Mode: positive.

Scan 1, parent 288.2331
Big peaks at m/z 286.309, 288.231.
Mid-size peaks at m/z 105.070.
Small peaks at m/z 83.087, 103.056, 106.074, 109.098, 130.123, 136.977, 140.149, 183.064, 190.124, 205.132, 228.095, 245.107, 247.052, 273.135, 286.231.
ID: Ion formula probably C19H30NO+. This scan alone may not settle the call. Retention time: 6.1 min.

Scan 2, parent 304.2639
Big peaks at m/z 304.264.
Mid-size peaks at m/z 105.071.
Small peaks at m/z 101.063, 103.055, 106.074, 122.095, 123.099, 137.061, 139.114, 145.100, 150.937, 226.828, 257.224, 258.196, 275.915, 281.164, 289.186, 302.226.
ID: Ion formula probably C20H34NO+. Retention time: 7.4 min.

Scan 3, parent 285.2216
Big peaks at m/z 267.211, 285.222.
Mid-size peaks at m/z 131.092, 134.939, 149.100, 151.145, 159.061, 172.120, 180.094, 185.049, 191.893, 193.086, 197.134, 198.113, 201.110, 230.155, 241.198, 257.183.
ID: Ion formula probably C20H29O+. Much of the strong signal is not assigned to this ion. Retention time: 7.5 min.

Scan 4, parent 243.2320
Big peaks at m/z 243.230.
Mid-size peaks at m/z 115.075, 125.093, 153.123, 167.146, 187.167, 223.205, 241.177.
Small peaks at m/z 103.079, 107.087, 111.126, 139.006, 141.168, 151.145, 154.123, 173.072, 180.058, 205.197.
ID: Ion formula probably C15H31O2+. Retention time: 8.0 min.

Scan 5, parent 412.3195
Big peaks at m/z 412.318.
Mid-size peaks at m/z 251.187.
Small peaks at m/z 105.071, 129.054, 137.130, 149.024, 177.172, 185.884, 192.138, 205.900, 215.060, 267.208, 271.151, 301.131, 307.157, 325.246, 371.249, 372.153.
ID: The ion is C25H43NNaO2+. This ion alone may not settle the call. Retention time: 8.7 min.

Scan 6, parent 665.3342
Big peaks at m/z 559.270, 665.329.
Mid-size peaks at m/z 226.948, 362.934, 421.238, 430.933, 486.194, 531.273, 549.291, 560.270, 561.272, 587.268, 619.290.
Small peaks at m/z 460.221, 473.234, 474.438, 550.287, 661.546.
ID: C39H45N4O6+; most likely C39H44N4O6 as [M+H]+. No structure assigned. This scan alone may not settle the call. (p = 0.75). Retention time: 10.5 min.
Peak assignments: 486.194 C29H28NO6+ loss of C10H17N3; 559.270 C35H35N4O3+ loss of C4H10O3; 560.270 C32H38N3O6+ loss of C7H7N; 587.268 C36H35N4O4+ loss of C3H10O2; 619.290 C37H39N4O5+ loss of C2H6O; 665.329 precursor

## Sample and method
Organism: Cyanobacteria
Mass spectrometer: maXis
Preparation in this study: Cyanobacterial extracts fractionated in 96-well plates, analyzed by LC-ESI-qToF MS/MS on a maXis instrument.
Sample metadata: method: LC-ESI-qToF MS/MS, maXis
Dataset: Cyanobacteria
Accession: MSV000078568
